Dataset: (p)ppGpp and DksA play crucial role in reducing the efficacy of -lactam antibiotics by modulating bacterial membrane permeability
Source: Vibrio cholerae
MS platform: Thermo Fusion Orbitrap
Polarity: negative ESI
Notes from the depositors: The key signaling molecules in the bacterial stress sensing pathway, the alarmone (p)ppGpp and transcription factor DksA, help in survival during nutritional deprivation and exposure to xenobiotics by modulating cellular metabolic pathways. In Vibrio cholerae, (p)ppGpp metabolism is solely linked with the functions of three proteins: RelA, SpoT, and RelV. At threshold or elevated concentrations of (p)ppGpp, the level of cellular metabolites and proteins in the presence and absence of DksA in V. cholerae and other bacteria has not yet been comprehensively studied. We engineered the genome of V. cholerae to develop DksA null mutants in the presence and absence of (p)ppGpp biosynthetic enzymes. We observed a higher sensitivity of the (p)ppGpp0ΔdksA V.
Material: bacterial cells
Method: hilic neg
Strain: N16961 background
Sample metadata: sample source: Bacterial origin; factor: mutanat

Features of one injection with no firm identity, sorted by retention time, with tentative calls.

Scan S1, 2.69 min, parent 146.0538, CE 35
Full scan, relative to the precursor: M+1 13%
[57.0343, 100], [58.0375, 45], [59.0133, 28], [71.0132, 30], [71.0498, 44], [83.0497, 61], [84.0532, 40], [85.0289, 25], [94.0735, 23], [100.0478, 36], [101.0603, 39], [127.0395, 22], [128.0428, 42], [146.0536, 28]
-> Ion formula probably C6H9O4-. What was isolated is the M+1 isotope of that ion.

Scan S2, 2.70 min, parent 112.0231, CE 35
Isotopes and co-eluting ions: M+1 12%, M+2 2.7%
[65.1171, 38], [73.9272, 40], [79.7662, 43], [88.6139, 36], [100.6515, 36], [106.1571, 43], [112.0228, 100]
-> Ion formula probably C4H3N2O2-. What was isolated is the M+1 isotope of that ion.

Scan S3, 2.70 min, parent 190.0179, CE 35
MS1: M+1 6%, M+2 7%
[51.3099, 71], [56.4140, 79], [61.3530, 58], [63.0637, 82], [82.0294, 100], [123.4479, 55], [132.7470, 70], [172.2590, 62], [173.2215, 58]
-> Ion formula probably C6H8NO4S-. Some main peaks are unassigned, so the spectrum may be mixed.

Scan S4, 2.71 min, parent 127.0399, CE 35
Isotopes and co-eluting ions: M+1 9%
[50.0222, 10], [55.4739, 10], [59.0135, 74] C2H3O2- (C4H4O lost), [71.7487, 11], [80.7817, 9], [81.6872, 10], [89.0240, 100] C3H5O3- (C3H2 lost)
-> Ion formula C6H7O3-; adduct and structure open.

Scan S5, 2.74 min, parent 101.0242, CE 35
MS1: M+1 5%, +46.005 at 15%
[50.7187, 6], [52.8567, 6], [55.4173, 6], [57.0340, 21] C3H5O- (CO2 lost), [59.0135, 100] C2H3O2- (C2H2O lost), [81.4019, 6], [101.0239, 12] C4H5O3- precursor
-> Likely formula C4H6O3 ([M-H]-, ion C4H5O3-).
Structure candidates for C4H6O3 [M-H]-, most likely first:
  3-hydroxybut-3-enoic Acid, C=C(O)CC(=O)O 13%
  other 87%

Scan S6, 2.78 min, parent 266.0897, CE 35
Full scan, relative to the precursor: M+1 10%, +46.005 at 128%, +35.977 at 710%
[57.8941, 4], [82.0014, 4], [92.0248, 6] C4H2N3-, [102.9130, 4], [107.0356, 6] C4H3N4-, [108.0811, 4], [108.9014, 9], [110.8984, 8], [134.0468, 100] C5H4N5-, [135.8544, 4], [151.0387, 4], [185.0558, 8] C7H9N2O4- (C3H3N3 lost), [230.1030, 12], [266.0903, 5] C10H12N5O4- precursor
-> [M-H]- of C10H13N5O4; a weak lead is Adenosine, Nc1ncnc2c1ncn2C1OC(CO)C(O)C1O or something close to it.
Structure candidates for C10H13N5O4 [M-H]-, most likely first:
  Adenosine, Nc1ncnc2c1ncn2C1OC(CO)C(O)C1O 47%
  4-(6-aminopurin-9-yl)-2-(hydroxymethyl)oxolane-3,4-diol, Nc1ncnc2c1ncn2C1(O)COC(CO)C1O 4%
  other 49%

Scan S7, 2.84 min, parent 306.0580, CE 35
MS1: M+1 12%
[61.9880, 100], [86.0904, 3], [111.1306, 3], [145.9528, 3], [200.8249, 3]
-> Formula candidates: C9H12N3O9-, score 0.76; C15H10F2NO4-, score 0.23.

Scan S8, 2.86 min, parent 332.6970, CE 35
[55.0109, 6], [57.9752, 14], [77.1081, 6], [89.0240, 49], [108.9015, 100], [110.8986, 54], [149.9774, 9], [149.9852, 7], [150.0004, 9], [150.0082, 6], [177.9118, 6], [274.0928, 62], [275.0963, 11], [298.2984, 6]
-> Likely inorganic or metal-containing ion.
